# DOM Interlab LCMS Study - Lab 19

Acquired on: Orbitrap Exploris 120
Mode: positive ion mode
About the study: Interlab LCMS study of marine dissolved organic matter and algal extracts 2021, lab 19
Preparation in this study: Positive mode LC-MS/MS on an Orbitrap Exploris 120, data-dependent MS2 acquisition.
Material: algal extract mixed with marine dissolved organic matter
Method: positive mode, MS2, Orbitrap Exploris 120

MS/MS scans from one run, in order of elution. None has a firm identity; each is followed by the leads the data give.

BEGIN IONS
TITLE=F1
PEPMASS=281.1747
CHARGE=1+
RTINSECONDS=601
281.1746 18 C16H25O4+ precursor
263.2005 10
249.1848 57
249.1485 100 C15H21O3+ (CH4O lost)
221.1900 21
207.1379 37 C13H19O2+ (C3H6O2 lost)
203.1794 10 C15H23+ (CH2O4 lost)
202.0777 23
165.0911 10 C10H13O2+
147.1168 9 C11H15+
137.0961 13 C9H13O+
135.1168 12 C10H15+
123.1168 9 C9H15+
123.0804 12
121.1011 10
111.0440 8 C6H7O2+
109.1011 14 C8H13+
95.0855 13 C7H11+
83.0855 9 C6H11+
81.0699 11 C6H9+
69.0699 9 C5H9+
57.0699 15 C4H9+
END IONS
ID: Ion C16H25O4+, likely [M+H]+ of C16H24O4; structure open.

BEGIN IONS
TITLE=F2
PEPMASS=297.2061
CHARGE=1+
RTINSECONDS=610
279.2319 100
261.2213 20
202.0777 17
149.1325 33 C11H17+
139.1117 22 C9H15O+
137.0961 46 C9H13O+
135.1168 27 C10H15+
133.1012 18 C10H13+
125.0961 16 C8H13O+
123.1168 35 C9H15+
123.0804 22
121.1012 42
111.1168 18 C8H15+
111.0804 23 C7H11O+
111.0440 17 C6H7O2+
109.1011 84 C8H13+
107.0855 26 C8H11+
97.0648 17 C6H9O+
95.0855 50 C7H11+
83.0855 29 C6H11+
81.0699 30 C6H9+
69.0699 41 C5H9+
END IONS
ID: Ion formula C17H29O4+; adduct and structure open.

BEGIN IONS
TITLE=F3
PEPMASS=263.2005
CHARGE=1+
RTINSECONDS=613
263.2006 100 C17H27O2+ precursor
245.1901 18 C17H25O+ (H2O lost)
235.2056 34 C16H27O+ (CO lost)
217.1950 18 C16H25+ (CH2O2 lost)
202.0777 63
161.1325 13 C12H17+
151.1117 13 C10H15O+
149.1324 14 C11H17+
147.1169 22 C11H15+
137.0961 20 C9H13O+
135.1168 18 C10H15+
133.1011 18 C10H13+
123.1167 29 C9H15+
123.0804 37
121.1012 29
119.0855 17 C9H11+
109.1011 32 C8H13+
107.0855 23 C8H11+
95.0855 32 C7H11+
93.0698 18 C7H9+
81.0698 25 C6H9+
69.0699 15 C5H9+
END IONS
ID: Ion formula C17H27O2+; adduct and structure open.

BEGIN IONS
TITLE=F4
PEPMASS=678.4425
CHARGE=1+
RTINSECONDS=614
481.3523 46 C28H49O6+
311.2581 50 C19H35O3+
291.2319 35 C19H31O2+
247.2056 37 C17H27O+
245.1383 39 C12H21O5+
227.1278 37 C12H19O4+
202.0777 66
133.0859 73 C6H13O3+
125.0961 24 C8H13O+
123.0804 44
121.1011 28
113.0596 27 C6H9O2+
111.0804 23 C7H11O+
109.1011 31 C8H13+
101.0597 23 C5H9O2+
99.0804 24 C6H11O+
99.0440 49 C5H7O2+
97.0647 72 C6H9O+
95.0855 41 C7H11+
89.0597 100 C4H9O2+
87.0440 28 C4H7O2+
81.0699 23 C6H9+
END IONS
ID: Tentative composition C34H64NO12+.

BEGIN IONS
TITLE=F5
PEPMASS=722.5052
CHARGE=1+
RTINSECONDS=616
291.2318 39 C19H31O2+
247.2056 33 C17H27O+
202.0777 60
177.1121 24 C8H17O4+
133.0859 79 C6H13O3+
123.0803 46
123.0415 19
121.1011 19
115.0753 18 C6H11O2+
113.0597 26 C6H9O2+
111.0804 21 C7H11O+
109.1011 23 C8H13+
101.0596 27 C5H9O2+
99.0804 17 C6H11O+
99.0440 53 C5H7O2+
97.0647 69 C6H9O+
95.0855 30 C7H11+
93.0699 18 C7H9+
89.0597 100 C4H9O2+
87.0440 31 C4H7O2+
85.1012 19 C6H13+
81.0699 19 C6H9+
END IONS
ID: Ion C37H72NO12+, likely [M+NH4]+ of C37H68O12; structure open.
Structure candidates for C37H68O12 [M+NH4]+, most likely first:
CCCCCCCCCc1ccc(OCCOCCOCCOCCOCCOCCOCCOCCOCCOCCOCCO)cc1, p=0.45
not listed, p=0.55

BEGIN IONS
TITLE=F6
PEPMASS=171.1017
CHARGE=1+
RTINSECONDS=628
171.1017 28 C9H15O3+ precursor
156.0934 21
153.0910 19 C9H13O2+ (H2O lost)
143.0855 11
125.0961 38 C8H13O+ (CH2O2 lost)
125.0597 11 C7H9O2+ (C2H6O lost)
113.0597 51 C6H9O2+ (C3H6O lost)
111.0804 100 C7H11O+ (C2H4O2 lost)
111.0440 23 C6H7O2+ (C3H8O lost)
107.0855 13 C8H11+ (CH2O2 + H2O lost)
97.0648 21 C6H9O+ (C3H6O2 lost)
95.0855 10 C7H11+ (C2H4O3 lost)
93.0699 27 C7H9+ (C2H6O3 lost)
89.0709 50
83.0855 32 C6H11+ (C3H4O3 lost)
81.0699 10 C6H9+ (C3H6O3 lost)
72.0444 25
69.0699 23 C5H9+
57.0335 15 C3H5O+
55.0542 20 C4H7+
46.0651 26
43.0178 27 C2H3O+
END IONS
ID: Ion C9H15O3+, likely [M+H]+ of C9H14O3; structure open.

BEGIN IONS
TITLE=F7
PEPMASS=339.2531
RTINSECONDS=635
321.2788 100
303.2682 15
202.0777 29
191.1794 17 C14H23+
163.1481 25 C12H19+
151.1481 52 C11H19+
149.1324 31 C11H17+
139.1117 21 C9H15O+
137.1324 21 C10H17+
137.0961 39 C9H13O+
135.1167 22 C10H15+
123.1168 60 C9H15+
121.1011 38
111.1167 24 C8H15+
111.0804 27 C7H11O+
109.1011 83 C8H13+
107.0855 21 C8H11+
97.1011 30 C7H13+
95.0855 61 C7H11+
83.0855 36 C6H11+
81.0699 37 C6H9+
69.0699 52 C5H9+
END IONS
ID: Ion formula C20H35O4+; adduct and structure open.

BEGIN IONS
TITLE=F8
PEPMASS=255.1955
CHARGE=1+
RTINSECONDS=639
237.1849 46 C15H25O2+ (H2O lost)
202.0777 28
191.1794 29 C14H23+ (CH2O2 + H2O lost)
177.1638 69 C13H21+ (C2H6O3 lost)
139.1117 24 C9H15O+
137.0961 26 C9H13O+
135.1168 49 C10H15+
123.0804 34
121.1011 93
111.0804 31 C7H11O+
111.0440 32 C6H7O2+
109.1011 59 C8H13+
107.0855 54 C8H11+
97.1011 51 C7H13+
97.0648 45 C6H9O+
95.0855 100 C7H11+
93.0699 30 C7H9+
83.0855 59 C6H11+
81.0699 59 C6H9+
69.0699 67 C5H9+
67.0542 30 C5H7+
55.0543 24 C4H7+
END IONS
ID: Tentatively 14-methoxy-14-oxotetradecanoic acid, COC(=O)CCCCCCCCCCCCC(=O)O or a related isomer (C15H28O4, [M+H-H2O]+).
Structure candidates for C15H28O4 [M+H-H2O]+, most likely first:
14-methoxy-14-oxotetradecanoic acid, COC(=O)CCCCCCCCCCCCC(=O)O, p=0.29
not listed, p=0.71

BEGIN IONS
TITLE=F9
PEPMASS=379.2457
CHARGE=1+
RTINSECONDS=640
379.2456 100 C20H36NaO5+ precursor
202.0777 32
151.1481 13 C11H19+
149.1324 17 C11H17+
137.1324 11 C10H17+
137.0961 11 C9H13O+
135.1168 13 C10H15+
123.1168 31 C9H15+
123.0804 19
121.1012 20
113.0597 10 C6H9O2+
109.1011 58 C8H13+
107.0855 16 C8H11+
97.1011 15 C7H13+
97.0648 18 C6H9O+
95.0855 34 C7H11+
89.0597 20
83.0855 23 C6H11+
81.0699 18 C6H9+
71.0855 13 C5H11+
69.0699 26 C5H9+
57.0699 14 C4H9+
END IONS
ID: Ion C20H36NaO5+, likely [M+Na]+ of C20H36O5; structure open. Another ion of the same compound would help confirm this.

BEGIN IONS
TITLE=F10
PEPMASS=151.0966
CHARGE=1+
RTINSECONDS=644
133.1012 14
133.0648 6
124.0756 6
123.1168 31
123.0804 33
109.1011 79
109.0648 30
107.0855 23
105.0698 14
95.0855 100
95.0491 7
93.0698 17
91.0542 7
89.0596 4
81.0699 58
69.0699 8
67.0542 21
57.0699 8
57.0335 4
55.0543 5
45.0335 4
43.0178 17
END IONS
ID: Ion C6H15O4+, likely [M+H]+ of C6H14O4; structure open. Much of the strong signal is not assigned to this ion.

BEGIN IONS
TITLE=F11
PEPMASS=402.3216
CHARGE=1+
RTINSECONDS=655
353.2687 33 C21H37O4+ (CH7NO lost)
339.2531 83 C20H35O4+ (C2H9NO lost)
321.2426 100 C20H33O3+ (C2H11NO2 lost)
307.2632 37 C20H35O2+ (C2H9NO3 lost)
303.2319 90 C20H31O2+ (C2H13NO3 lost)
293.2477 32 C19H33O2+
283.2632 49 C18H35O2+
202.0777 56
135.1168 34 C10H15+
127.1117 51 C8H15O+
123.1168 56 C9H15+
123.0804 38
121.1012 41
113.0597 48 C6H9O2+
109.1012 93 C8H13+
99.0441 35 C5H7O2+
97.1012 34 C7H13+
97.0648 58 C6H9O+
95.0855 99 C7H11+
83.0855 72 C6H11+
81.0699 64 C6H9+
69.0699 62 C5H9+
END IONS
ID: Ion C22H44NO5+, likely [M+NH4]+ of C22H40O5; structure open.

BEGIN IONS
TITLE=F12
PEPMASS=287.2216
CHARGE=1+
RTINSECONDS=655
202.0777 100
169.0860 46
139.1117 45 C9H15O+
127.0753 46 C7H11O2+
123.1168 56 C9H15+
123.0804 76
121.1011 87
115.0753 40 C6H11O2+
113.0597 85 C6H9O2+
111.0804 43 C7H11O+
111.0440 64 C6H7O2+
109.1011 55 C8H13+
109.0648 58 C7H9O+
107.0855 50 C8H11+
101.0597 77 C5H9O2+
99.0440 48 C5H7O2+
97.0648 71 C6H9O+
95.0855 51 C7H11+
83.0855 55 C6H11+
81.0699 41 C6H9+
69.0699 41 C5H9+
55.0542 34 C4H7+
END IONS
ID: Ion C16H31O4+, likely [M+H]+ of C16H30O4; structure open.

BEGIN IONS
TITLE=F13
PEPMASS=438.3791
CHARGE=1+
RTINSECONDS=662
421.3524 27 C23H49O6+ (NH3 lost)
239.1489 33 C10H23O6+
202.0777 32
133.0859 66
123.1168 16 C9H15+
123.0804 37
121.1011 17
115.0753 23 C6H11O2+
113.0597 32 C6H9O2+
111.0804 16 C7H11O+
109.1011 28 C8H13+
101.0596 33 C5H9O2+
99.0440 39 C5H7O2+
97.0648 64 C6H9O+
95.0855 36 C7H11+
89.0597 100
85.1011 22 C6H13+
83.0855 15 C6H11+
71.0855 37 C5H11+
69.0699 30 C5H9+
59.0492 23 C3H7O+
57.0699 39 C4H9+
END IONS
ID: Ion C23H52NO6+, likely [M+NH4]+ of C23H48O6; structure open. A better scan would help confirm this.
Structure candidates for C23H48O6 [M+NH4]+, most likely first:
2-[2-[2-[2-(2-tridecoxyethoxy)ethoxy]ethoxy]ethoxy]ethanol, CCCCCCCCCCCCCOCCOCCOCCOCCOCCO, p=0.19
CCCCCCCCCCCC(C)OCCOCCOCCOCCOCCO (in silico), p=0.05
not listed, p=0.76

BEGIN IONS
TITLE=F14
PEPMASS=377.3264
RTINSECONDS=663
202.0777 29
137.0961 28 C9H13O+
133.0859 39
123.1168 57 C9H15+
123.0804 78
121.1012 39
113.0597 36 C6H9O2+
111.0804 28 C7H11O+
109.1011 83 C8H13+
109.0647 24 C7H9O+
107.0855 30 C8H11+
99.0440 40 C5H7O2+
97.1011 25 C7H13+
97.0648 53 C6H9O+
95.0855 65 C7H11+
89.0597 100
85.1012 26 C6H13+
83.0855 34 C6H11+
81.0699 34 C6H9+
71.0855 46 C5H11+
69.0699 49 C5H9+
57.0699 46 C4H9+
END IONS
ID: Ion C21H45O5+, likely [M+H]+ of C21H44O5; structure open. A better scan would help confirm this.
Structure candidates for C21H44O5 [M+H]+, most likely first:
2-[2-[2-(2-tridecoxyethoxy)ethoxy]ethoxy]ethanol, CCCCCCCCCCCCCOCCOCCOCCOCCO, p=0.26
not listed, p=0.74

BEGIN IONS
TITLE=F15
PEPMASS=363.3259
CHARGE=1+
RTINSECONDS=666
363.3258 100 C24H43O2+ precursor
202.0777 21
139.1117 28 C9H15O+
137.0961 69 C9H13O+
135.1168 21 C10H15+
123.1168 44 C9H15+
123.0804 29
121.1011 43
113.0597 24 C6H9O2+
111.0804 22 C7H11O+
109.1011 90 C8H13+
107.0855 23 C8H11+
101.0597 21 C5H9O2+
99.0440 21 C5H7O2+
97.1011 22 C7H13+
97.0648 35 C6H9O+
95.0855 57 C7H11+
89.0597 34
83.0855 33 C6H11+
81.0699 24 C6H9+
69.0699 55 C5H9+
57.0699 21 C4H9+
END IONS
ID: Tentative composition C24H43O2+. Another ion of the same compound would help confirm this.

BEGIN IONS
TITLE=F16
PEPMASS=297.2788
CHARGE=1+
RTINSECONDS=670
283.0304 34
281.0511 38
279.2318 96
202.0777 29
149.1325 55 C11H17+
139.1117 29 C9H15O+
137.0961 48 C9H13O+
135.1168 35 C10H15+
123.1168 41 C9H15+
123.0804 31
121.1011 51
111.1167 26 C8H15+
111.0804 28 C7H11O+
111.0440 24
109.1011 100 C8H13+
107.0855 30 C8H11+
97.1012 32 C7H13+
97.0648 28 C6H9O+
95.0855 61 C7H11+
83.0855 46 C6H11+
81.0699 33 C6H9+
69.0699 57 C5H9+
END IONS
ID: Ion C19H37O2+, likely [M+H]+ of C19H36O2; structure open.

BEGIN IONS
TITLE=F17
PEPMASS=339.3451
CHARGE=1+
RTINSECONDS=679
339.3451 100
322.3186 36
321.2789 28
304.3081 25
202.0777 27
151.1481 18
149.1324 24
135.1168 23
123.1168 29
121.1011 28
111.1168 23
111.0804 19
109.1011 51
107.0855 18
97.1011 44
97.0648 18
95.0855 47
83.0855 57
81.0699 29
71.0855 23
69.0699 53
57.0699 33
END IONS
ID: Ion formula C22H44NO+; adduct and structure open. The selected precursor is its M+1 isotope peak.

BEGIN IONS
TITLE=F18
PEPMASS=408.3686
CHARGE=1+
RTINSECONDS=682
391.3419 37 C22H47O5+ (NH3 lost)
202.0777 47
195.1227 38 C8H19O5+
133.0859 40
131.0703 15 C6H11O3+
123.1168 15 C9H15+
123.0804 29
115.0753 18 C6H11O2+
113.0597 32 C6H9O2+
111.0804 19 C7H11O+
109.1011 25 C8H13+
109.0647 21 C7H9O+
101.0597 36 C5H9O2+
99.0440 36 C5H7O2+
97.0648 64 C6H9O+
95.0855 33 C7H11+
89.0597 100
85.1012 24 C6H13+
71.0855 27 C5H11+
69.0699 22 C5H9+
59.0492 15 C3H7O+
57.0699 30 C4H9+
END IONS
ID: Tentatively 2-[2-[2-(2-tetradecoxyethoxy)ethoxy]ethoxy]ethanol, CCCCCCCCCCCCCCOCCOCCOCCOCCO or a related isomer (C22H46O5, [M+NH4]+).
Structure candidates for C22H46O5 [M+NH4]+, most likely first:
2-[2-[2-(2-tetradecoxyethoxy)ethoxy]ethoxy]ethanol, CCCCCCCCCCCCCCOCCOCCOCCOCCO, p=0.42
not listed, p=0.58

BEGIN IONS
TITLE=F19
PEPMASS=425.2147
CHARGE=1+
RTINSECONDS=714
425.2147 100 C20H34NaO8+ precursor
295.1518 14 C14H24NaO5+
277.1410 15 C14H22NaO4+
237.1097 30 C11H18NaO4+
202.0777 40
193.0835 17 C9H14NaO3+
181.0834 25 C8H14NaO3+
137.0961 16 C9H13O+
137.0572 21 C6H10NaO2+
123.1168 20 C9H15+
123.0804 33
123.0416 61 C5H8NaO2+
121.1011 17
113.0596 21 C6H9O2+
111.0804 15 C7H11O+
109.1011 37 C8H13+
101.0597 15 C5H9O2+
99.0440 19 C5H7O2+
97.0648 29 C6H9O+
95.0855 27 C7H11+
83.0855 15 C6H11+
69.0699 20 C5H9+
END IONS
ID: Tentative composition C20H34NaO8+. Another ion of the same compound would help confirm this.

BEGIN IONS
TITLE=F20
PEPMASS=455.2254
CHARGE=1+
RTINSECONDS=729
455.2253 100 C21H36NaO9+ precursor
295.1517 15 C14H24NaO5+
267.1203 26 C12H20NaO5+
237.1098 15 C11H18NaO4+
235.1305 15 C12H20NaO3+
209.0784 46 C9H14NaO4+
202.0777 37
197.0785 16 C8H14NaO4+
193.0835 27 C9H14NaO3+
181.0834 21 C8H14NaO3+
137.0573 21 C6H10NaO2+
123.1168 14 C9H15+
123.0804 26
123.0416 65 C5H8NaO2+
121.1011 14
113.0597 14 C6H9O2+
109.1011 22 C8H13+
101.0597 15 C5H9O2+
99.0440 19 C5H7O2+
97.0648 30 C6H9O+
95.0855 22 C7H11+
69.0699 15 C5H9+
END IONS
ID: Ion C21H36NaO9+, likely [M+Na]+ of C21H36O9; structure open.

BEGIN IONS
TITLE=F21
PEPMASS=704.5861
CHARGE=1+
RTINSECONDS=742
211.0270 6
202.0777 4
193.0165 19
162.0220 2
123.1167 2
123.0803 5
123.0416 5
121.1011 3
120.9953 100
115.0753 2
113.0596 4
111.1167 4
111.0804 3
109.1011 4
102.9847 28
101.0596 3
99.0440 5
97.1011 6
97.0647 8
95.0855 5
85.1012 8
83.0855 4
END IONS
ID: Ranked ion formulas (unconfirmed): C40H82NO6S+ 0.63. If C40H82NO6S+: peaks explained: 211.0270 C6H11O6S+, 193.0165 C6H9O5S+, 120.9953 C3H5O3S+, 102.9847 C3H3O2S+, 99.0440 C5H7O2+, 97.1011 C7H13+, 97.0647 C6H9O+, 95.0855 C7H11+, 85.1012 C6H13+, 83.0855 C6H11+. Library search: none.

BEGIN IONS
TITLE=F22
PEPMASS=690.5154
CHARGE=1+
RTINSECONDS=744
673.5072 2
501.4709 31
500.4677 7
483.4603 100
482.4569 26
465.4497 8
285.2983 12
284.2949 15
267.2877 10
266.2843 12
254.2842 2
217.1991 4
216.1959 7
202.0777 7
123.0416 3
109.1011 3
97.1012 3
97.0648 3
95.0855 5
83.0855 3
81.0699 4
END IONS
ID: Tentative composition C37H72NO10+.
